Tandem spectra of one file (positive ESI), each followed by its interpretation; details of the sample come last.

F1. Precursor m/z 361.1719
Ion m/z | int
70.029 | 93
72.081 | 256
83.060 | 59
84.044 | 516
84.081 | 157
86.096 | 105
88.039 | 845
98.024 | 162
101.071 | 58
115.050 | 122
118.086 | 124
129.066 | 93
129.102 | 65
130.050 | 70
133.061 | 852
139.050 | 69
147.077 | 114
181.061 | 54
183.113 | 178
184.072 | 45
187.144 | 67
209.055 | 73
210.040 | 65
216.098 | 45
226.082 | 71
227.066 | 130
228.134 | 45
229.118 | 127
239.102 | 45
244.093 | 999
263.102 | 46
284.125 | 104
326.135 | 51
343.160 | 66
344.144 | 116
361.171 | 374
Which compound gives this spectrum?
Likely Asp-Gln-Val, CC(C)C(NC(=O)C(CCC(N)=O)NC(=O)C(N)CC(=O)O)C(=O)O or a close isomer (C14H24N4O7, [M+H]+). (p = 0.71). Retention 1.3 min.
Annotated peaks: 70.029 C3H4NO+; 72.081 C4H10N+; 83.060 C4H7N2+; 84.044 C4H6NO+; 84.081 C5H10N+; 86.096 C5H12N+; 88.039 C3H6NO2+; 98.024 C4H4NO2+; 101.071 C4H9N2O+; 115.050 C4H7N2O2+; 118.086 C5H12NO2+; 129.066 C5H9N2O2+; 129.102 C6H13N2O+; 130.050 C5H8NO3+; 133.061 C4H9N2O3+; 139.050 C6H7N2O2+; 147.077 C5H11N2O3+; 181.061 C8H9N2O3+ (loss of C6H16N2O4); 183.113 C9H15N2O2+ (loss of C5H10N2O5); 184.072 C7H10N3O3+ (loss of C7H15NO4); 187.144 C9H19N2O2+ (loss of C5H6N2O5); 216.098 C8H14N3O4+ (loss of C6H11NO3); 226.082 C9H12N3O4+ (loss of C5H13NO3); 227.066 C9H11N2O5+ (loss of C5H14N2O2); 228.134 C10H18N3O3+ (loss of C4H7NO4); 229.118 C10H17N2O4+ (loss of C4H8N2O3); 239.102 C11H15N2O4+ (loss of C3H10N2O3); 244.093 C9H14N3O5+ (loss of C5H11NO2); 263.102 C13H15N2O4+ (loss of CH10N2O3); 284.125 C12H18N3O5+ (loss of C2H7NO2); 326.135 C14H20N3O6+ (loss of H2O + NH3); 361.171 C14H25N4O7+ (precursor)
Possible structures for C14H24N4O7 [M+H]+ (probability): Asp-Gln-Val, CC(C)C(NC(=O)C(CCC(N)=O)NC(=O)C(N)CC(=O)O)C(=O)O, p=0.71; not listed, p=0.29

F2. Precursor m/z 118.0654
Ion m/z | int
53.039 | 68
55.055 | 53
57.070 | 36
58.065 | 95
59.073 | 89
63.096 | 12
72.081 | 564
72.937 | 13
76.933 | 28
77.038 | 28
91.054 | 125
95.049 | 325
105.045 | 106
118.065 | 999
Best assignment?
Tentative composition C8H8N+. Retention 1.4 min.

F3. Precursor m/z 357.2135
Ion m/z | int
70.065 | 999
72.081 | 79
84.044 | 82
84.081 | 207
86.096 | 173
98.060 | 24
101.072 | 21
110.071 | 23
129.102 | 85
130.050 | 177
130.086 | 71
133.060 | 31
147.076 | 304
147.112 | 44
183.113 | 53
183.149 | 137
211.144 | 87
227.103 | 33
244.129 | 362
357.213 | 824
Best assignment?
Tentatively Ile-Pro-Gln, CCC(C)C(N)C(=O)N1CCCC1C(=O)NC(CCC(N)=O)C(=O)O or a related isomer (C16H28N4O5, [M+H]+). (p = 0.53). Retention 1.3 min.
Annotated peaks: 70.065 C4H8N+; 72.081 C4H10N+; 84.044 C4H6NO+; 84.081 C5H10N+; 86.096 C5H12N+; 129.102 C6H13N2O+; 130.050 C5H8NO3+; 130.086 C6H12NO2+; 147.076 C5H11N2O3+; 147.112 C6H15N2O2+; 183.113 C9H15N2O2+ (loss of C7H14N2O3); 183.149 C10H19N2O+ (loss of C6H10N2O4); 211.144 C11H19N2O2+ (loss of C5H10N2O3); 244.129 C10H18N3O4+ (loss of C6H11NO); 357.213 C16H29N4O5+ (precursor)
Possible structures for C16H28N4O5 [M+H]+ (probability): Leu-Pro-Gln, CC(C)CC(N)C(=O)N1CCCC1C(=O)NC(CCC(N)=O)C(=O)O, p=0.24; Ile-Pro-Gln, CCC(C)C(N)C(=O)N1CCCC1C(=O)NC(CCC(N)=O)C(=O)O, p=0.15; not listed, p=0.61

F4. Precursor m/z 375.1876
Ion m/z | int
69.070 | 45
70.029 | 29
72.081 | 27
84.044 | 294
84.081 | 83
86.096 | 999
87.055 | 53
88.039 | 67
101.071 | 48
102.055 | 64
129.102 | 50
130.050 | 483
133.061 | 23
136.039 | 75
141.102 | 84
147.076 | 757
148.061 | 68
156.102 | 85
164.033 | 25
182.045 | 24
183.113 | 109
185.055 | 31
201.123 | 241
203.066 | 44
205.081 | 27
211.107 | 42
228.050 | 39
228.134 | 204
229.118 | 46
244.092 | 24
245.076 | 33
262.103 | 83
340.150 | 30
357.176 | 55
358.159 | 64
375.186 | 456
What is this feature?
Tentatively Asp-Ile-Gln, CCC(C)C(NC(=O)C(N)CC(=O)O)C(=O)NC(CCC(N)=O)C(=O)O or a related isomer (C15H26N4O7, [M+H]+). (p = 0.51). Retention 1.4 min.
Annotated peaks: 69.070 C5H9+; 84.044 C4H6NO+; 84.081 C5H10N+; 86.096 C5H12N+; 87.055 C3H7N2O+; 88.039 C3H6NO2+; 101.071 C4H9N2O+; 102.055 C4H8NO2+; 129.102 C6H13N2O+; 130.050 C5H8NO3+; 136.039 C7H6NO2+; 141.102 C7H13N2O+; 147.076 C5H11N2O3+; 148.061 C5H10NO4+; 156.102 C8H14NO2+; 183.113 C9H15N2O2+ (loss of C6H12N2O5); 201.123 C9H17N2O3+ (loss of C6H10N2O4); 203.066 C7H11N2O5+ (loss of C8H16N2O2); 211.107 C10H15N2O3+ (loss of C5H12N2O4); 228.134 C10H18N3O3+ (loss of C5H9NO4); 229.118 C10H17N2O4+ (loss of C5H10N2O3); 262.103 C9H16N3O6+ (loss of C6H11NO); 357.176 C15H25N4O6+ (loss of H2O); 375.186 C15H27N4O7+ (precursor)
Possible structures for C15H26N4O7 [M+H]+ (probability): Asp-Ile-Gln, CCC(C)C(NC(=O)C(N)CC(=O)O)C(=O)NC(CCC(N)=O)C(=O)O, p=0.37; not listed, p=0.63

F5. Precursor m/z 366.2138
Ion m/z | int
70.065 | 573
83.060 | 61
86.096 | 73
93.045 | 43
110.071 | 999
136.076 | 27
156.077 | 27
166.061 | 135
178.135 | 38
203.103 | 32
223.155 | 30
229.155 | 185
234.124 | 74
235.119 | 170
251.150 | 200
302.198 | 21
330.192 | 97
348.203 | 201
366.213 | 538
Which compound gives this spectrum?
Ion C17H28N5O4+, likely [M+H]+ of C17H27N5O4; structure open. (p = 0.99). Retention 1.4 min.
Annotated peaks: 70.065 C4H8N+; 83.060 C4H7N2+; 86.096 C5H12N+; 93.045 C5H5N2+; 110.071 C5H8N3+; 166.061 C7H8N3O2+; 229.155 C11H21N2O3+ (loss of C6H7N3O); 234.124 C12H16N3O2+ (loss of C5H12N2O2); 235.119 C11H15N4O2+ (loss of C6H13NO2); 251.150 C12H19N4O2+ (loss of C5H9NO2); 330.192 C17H24N5O2+ (loss of 2 H2O); 348.203 C17H26N5O3+ (loss of H2O); 366.213 C17H28N5O4+ (precursor)
Possible structures for C17H27N5O4 [M+H]+ (probability): CC(C)CC(NC(=O)C1CCCN1C(=O)C(N)Cc1cnc[nH]1)C(=O)O, p=0.28; CCC(C)C(NC(=O)C1CCCN1C(=O)C(N)Cc1cnc[nH]1)C(=O)O, p=0.17; not listed, p=0.55

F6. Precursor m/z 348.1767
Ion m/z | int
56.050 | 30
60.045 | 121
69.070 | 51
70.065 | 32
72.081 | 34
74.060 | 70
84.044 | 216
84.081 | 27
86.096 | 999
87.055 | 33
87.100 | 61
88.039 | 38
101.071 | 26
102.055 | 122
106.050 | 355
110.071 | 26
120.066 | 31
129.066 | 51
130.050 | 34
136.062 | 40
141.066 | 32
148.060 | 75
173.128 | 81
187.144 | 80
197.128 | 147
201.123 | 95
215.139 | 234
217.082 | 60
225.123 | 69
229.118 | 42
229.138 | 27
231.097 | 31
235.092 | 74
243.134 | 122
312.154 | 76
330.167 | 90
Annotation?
Tentatively Glu-Leu-Ser, CC(C)CC(NC(=O)C(N)CCC(=O)O)C(=O)NC(CO)C(=O)O or a related isomer (C14H25N3O7, [M+H]+). (p = 0.51). Retention 1.4 min.
Annotated peaks: 60.045 C2H6NO+; 69.070 C5H9+; 74.060 C3H8NO+; 84.044 C4H6NO+; 86.096 C5H12N+; 102.055 C4H8NO2+; 106.050 C3H8NO3+; 129.066 C5H9N2O2+; 148.060 C5H10NO4+; 173.128 C8H17N2O2+ (loss of C6H9NO5); 187.144 C9H19N2O2+ (loss of C5H7NO5); 197.128 C10H17N2O2+ (loss of C4H9NO5); 201.123 C9H17N2O3+ (loss of C5H9NO4); 215.139 C10H19N2O3+ (loss of C4H7NO4); 217.082 C8H13N2O5+ (loss of C6H13NO2); 225.123 C11H17N2O3+ (loss of C3H9NO4); 229.118 C10H17N2O4+ (loss of C4H9NO3); 235.092 C8H15N2O6+ (loss of C6H11NO); 243.134 C11H19N2O4+ (loss of C3H7NO3); 330.167 C14H24N3O6+ (loss of H2O)
Possible structures for C14H25N3O7 [M+H]+ (probability): Glu-Leu-Ser, CC(C)CC(NC(=O)C(N)CCC(=O)O)C(=O)NC(CO)C(=O)O, p=0.05; Leu-Glu-Ser, CC(C)CC(N)C(=O)NC(CCC(=O)O)C(=O)NC(CO)C(=O)O, p=0.04; Ile-Glu-Ser, CCC(C)C(N)C(=O)NC(CCC(=O)O)C(=O)NC(CO)C(=O)O, p=0.04; not listed, p=0.87

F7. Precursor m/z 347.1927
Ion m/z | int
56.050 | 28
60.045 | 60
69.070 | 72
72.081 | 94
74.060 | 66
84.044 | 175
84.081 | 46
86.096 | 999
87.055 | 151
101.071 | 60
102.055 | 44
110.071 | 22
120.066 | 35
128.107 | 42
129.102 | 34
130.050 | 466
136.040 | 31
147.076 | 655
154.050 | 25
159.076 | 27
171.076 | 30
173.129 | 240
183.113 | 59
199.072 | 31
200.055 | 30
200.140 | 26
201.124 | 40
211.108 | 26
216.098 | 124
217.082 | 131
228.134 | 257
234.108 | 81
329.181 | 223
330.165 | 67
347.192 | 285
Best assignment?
Tentatively Ile-Ser-Gln, CCC(C)C(N)C(=O)NC(CO)C(=O)NC(CCC(N)=O)C(=O)O or a related isomer (C14H26N4O6, [M+H]+). (p = 0.51). Retention 1.3 min.
Annotated peaks: 60.045 C2H6NO+; 69.070 C5H9+; 72.081 C4H10N+; 74.060 C3H8NO+; 84.044 C4H6NO+; 84.081 C5H10N+; 86.096 C5H12N+; 87.055 C3H7N2O+; 101.071 C4H9N2O+; 102.055 C4H8NO2+; 128.107 C7H14NO+; 130.050 C5H8NO3+; 147.076 C5H11N2O3+; 173.129 C8H17N2O2+ (loss of C6H10N2O4); 183.113 C9H15N2O2+ (loss of C5H12N2O4); 201.124 C9H17N2O3+ (loss of C5H10N2O3); 216.098 C8H14N3O4+ (loss of C6H13NO2); 217.082 C8H13N2O5+ (loss of C6H14N2O); 228.134 C10H18N3O3+ (loss of C4H9NO3); 234.108 C8H16N3O5+ (loss of C6H11NO); 329.181 C14H25N4O5+ (loss of H2O); 347.192 C14H27N4O6+ (precursor)
Possible structures for C14H26N4O6 [M+H]+ (probability): Ile-Ser-Gln, CCC(C)C(N)C(=O)NC(CO)C(=O)NC(CCC(N)=O)C(=O)O, p=0.26; not listed, p=0.74

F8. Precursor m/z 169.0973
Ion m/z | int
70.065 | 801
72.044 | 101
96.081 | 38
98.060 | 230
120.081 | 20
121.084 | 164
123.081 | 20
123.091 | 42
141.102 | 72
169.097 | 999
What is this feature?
[M+H]+ of C8H12N2O2; best candidate, uncertain: Cyclo(-Ala-Pro), CC1N=C(O)C2CCCN2C1=O. Likely class: Carboxylic acids and derivatives. (p = 0.70). Retention 1.3 min.
Annotated peaks: 70.065 C4H8N+ (loss of C4H5NO2); 72.044 C3H6NO+ (loss of C5H7NO); 96.081 C6H10N+ (loss of C2H3NO2); 98.060 C5H8NO+ (loss of C3H5NO); 123.091 C7H11N2+ (loss of CH2O2); 141.102 C7H13N2O+ (loss of CO); 169.097 C8H13N2O2+ (precursor)
Possible structures for C8H12N2O2 [M+H]+ (probability): Cyclo(-Ala-Pro), CC1N=C(O)C2CCCN2C1=O, p=0.70; not listed, p=0.30

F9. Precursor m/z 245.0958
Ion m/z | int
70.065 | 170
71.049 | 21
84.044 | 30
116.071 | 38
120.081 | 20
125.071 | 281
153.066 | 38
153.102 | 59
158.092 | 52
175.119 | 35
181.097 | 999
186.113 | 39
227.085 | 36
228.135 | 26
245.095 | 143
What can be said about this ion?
Tentatively Cyclo(L-Pro-OMet), C[S+]([O-])CCC1NC(=O)C2CCCN2C1=O or a related isomer (C10H16N2O3S, [M+H]+). (p = 0.64). Retention 1.4 min.
Annotated peaks: 70.065 C4H8N+ (loss of C6H9NO3S); 125.071 C6H9N2O+ (loss of C4H8O2S); 153.102 C8H13N2O+ (loss of C2H4O2S); 181.097 C9H13N2O2+ (loss of CH4OS); 245.095 C10H17N2O3S+ (precursor)
Possible structures for C10H16N2O3S [M+H]+ (probability): Cyclo(L-Pro-OMet), C[S+]([O-])CCC1NC(=O)C2CCCN2C1=O, p=0.64; not listed, p=0.36

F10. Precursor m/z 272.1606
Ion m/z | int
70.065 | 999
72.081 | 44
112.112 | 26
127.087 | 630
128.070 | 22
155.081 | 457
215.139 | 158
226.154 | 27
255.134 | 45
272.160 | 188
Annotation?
Tentatively Gly-Pro-Val, CC(C)C(NC(=O)C1CCCN1C(=O)CN)C(=O)O or a related isomer (C12H21N3O4, [M+H]+). (p = 0.68). Retention 1.4 min.
Annotated peaks: 70.065 C4H8N+; 72.081 C4H10N+; 127.087 C6H11N2O+ (loss of C6H11NO3); 155.081 C7H11N2O2+ (loss of C5H11NO2); 215.139 C10H19N2O3+ (loss of C2H3NO); 255.134 C12H19N2O4+ (loss of NH3); 272.160 C12H22N3O4+ (precursor)
Possible structures for C12H21N3O4 [M+H]+ (probability): Gly-Pro-Val, CC(C)C(NC(=O)C1CCCN1C(=O)CN)C(=O)O, p=0.68; not listed, p=0.32

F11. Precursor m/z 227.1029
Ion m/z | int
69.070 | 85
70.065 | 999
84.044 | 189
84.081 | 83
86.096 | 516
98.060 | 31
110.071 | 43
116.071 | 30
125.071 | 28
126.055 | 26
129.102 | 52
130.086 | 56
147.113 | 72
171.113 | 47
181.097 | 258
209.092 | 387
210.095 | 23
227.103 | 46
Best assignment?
Tentatively Cyclo(Pro-Glu), O=C(O)CCC1NC(=O)C2CCCN2C1=O or a related isomer (C10H14N2O4, [M+H]+). Likely class: Carboxylic acids and derivatives. (p = 0.61). Retention 1.4 min.
Annotated peaks: 69.070 C5H9+ (loss of C5H6N2O4); 70.065 C4H8N+ (loss of C6H7NO4); 84.044 C4H6NO+ (loss of C6H9NO3); 84.081 C5H10N+ (loss of C5H5NO4); 86.096 C5H12N+ (loss of C5H3NO4); 129.102 C6H13N2O+ (loss of C4H2O3); 130.086 C6H12NO2+ (loss of C4H3NO2); 171.113 C8H15N2O2+ (loss of C2O2); 181.097 C9H13N2O2+ (loss of CH2O2); 209.092 C10H13N2O3+ (loss of H2O); 227.103 C10H15N2O4+ (precursor)
Possible structures for C10H14N2O4 [M+H]+ (probability): Cyclo(Pro-Glu), O=C(O)CCC1NC(=O)C2CCCN2C1=O, p=0.61; CC(C(=O)O)N1CC(=O)N2CCCC2C1=O, p=0.04; not listed, p=0.35

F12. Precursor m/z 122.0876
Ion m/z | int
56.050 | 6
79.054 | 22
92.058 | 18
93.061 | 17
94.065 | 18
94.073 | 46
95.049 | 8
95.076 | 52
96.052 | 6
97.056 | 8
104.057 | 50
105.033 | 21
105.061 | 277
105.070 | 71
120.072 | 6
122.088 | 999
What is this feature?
Tentative composition C8H10N+. The selected precursor is its M+2 isotope peak. Retention 1.4 min.

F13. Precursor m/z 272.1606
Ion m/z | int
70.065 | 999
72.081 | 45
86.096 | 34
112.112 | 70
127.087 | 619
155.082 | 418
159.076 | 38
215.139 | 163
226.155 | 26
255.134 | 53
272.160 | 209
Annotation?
Tentatively Gly-Pro-Val, CC(C)C(NC(=O)C1CCCN1C(=O)CN)C(=O)O or a related isomer (C12H21N3O4, [M+H]+). (p = 0.68). Retention 1.3 min.
Annotated peaks: 70.065 C4H8N+; 72.081 C4H10N+; 112.112 C7H14N+ (loss of C5H8N2O4); 127.087 C6H11N2O+ (loss of C6H11NO3); 155.082 C7H11N2O2+ (loss of C5H11NO2); 215.139 C10H19N2O3+ (loss of C2H3NO); 255.134 C12H19N2O4+ (loss of NH3); 272.160 C12H22N3O4+ (precursor)
Possible structures for C12H21N3O4 [M+H]+ (probability): Gly-Pro-Val, CC(C)C(NC(=O)C1CCCN1C(=O)CN)C(=O)O, p=0.68; not listed, p=0.32

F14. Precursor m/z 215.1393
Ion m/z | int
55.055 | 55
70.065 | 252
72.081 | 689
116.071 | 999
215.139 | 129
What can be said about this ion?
Likely Valylproline, CC(C)C(N)C(=O)N1CCCC1C(=O)O or a close isomer (C10H18N2O3, [M+H]+). (p = 0.77). Retention 1.4 min.
Annotated peaks: 55.055 C4H7+ (loss of C6H12N2O3); 70.065 C4H8N+ (loss of C6H11NO3); 72.081 C4H10N+ (loss of C6H9NO3); 116.071 C5H10NO2+ (loss of C5H9NO); 215.139 C10H19N2O3+ (precursor)
Possible structures for C10H18N2O3 [M+H]+ (probability): Valylproline, CC(C)C(N)C(=O)N1CCCC1C(=O)O, p=0.77; not listed, p=0.23

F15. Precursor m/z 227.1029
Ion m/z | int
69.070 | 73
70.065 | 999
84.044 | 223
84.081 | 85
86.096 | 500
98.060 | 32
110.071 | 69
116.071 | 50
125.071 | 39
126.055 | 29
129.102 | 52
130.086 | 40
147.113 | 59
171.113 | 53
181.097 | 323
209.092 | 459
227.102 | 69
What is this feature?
Tentatively Cyclo(Pro-Glu), O=C(O)CCC1NC(=O)C2CCCN2C1=O or a related isomer (C10H14N2O4, [M+H]+). (p = 0.61). Retention 1.3 min.
Annotated peaks: 69.070 C5H9+ (loss of C5H6N2O4); 70.065 C4H8N+ (loss of C6H7NO4); 84.044 C4H6NO+ (loss of C6H9NO3); 84.081 C5H10N+ (loss of C5H5NO4); 86.096 C5H12N+ (loss of C5H3NO4); 116.071 C5H10NO2+ (loss of C5H5NO2); 129.102 C6H13N2O+ (loss of C4H2O3); 171.113 C8H15N2O2+ (loss of C2O2); 181.097 C9H13N2O2+ (loss of CH2O2); 209.092 C10H13N2O3+ (loss of H2O); 227.102 C10H15N2O4+ (precursor)
Possible structures for C10H14N2O4 [M+H]+ (probability): Cyclo(Pro-Glu), O=C(O)CCC1NC(=O)C2CCCN2C1=O, p=0.61; CC(C(=O)O)N1CC(=O)N2CCCC2C1=O, p=0.04; not listed, p=0.35

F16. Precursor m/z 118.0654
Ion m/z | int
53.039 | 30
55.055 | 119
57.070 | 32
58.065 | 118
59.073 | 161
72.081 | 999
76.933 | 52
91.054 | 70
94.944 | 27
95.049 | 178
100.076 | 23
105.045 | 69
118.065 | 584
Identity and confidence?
Ion formula C8H8N+; adduct and structure open. Retention 1.3 min.

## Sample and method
Source: Pseudomonas aeruginosa
MS platform: Q Exactive
Extract: methanol
Health: cystic fibrosis clinical isolate
Medium: Lysogeny Broth (LB)
Strain: isolate VVP10
Material: culture
Project: P aeruginosa specialized metabolome
Repository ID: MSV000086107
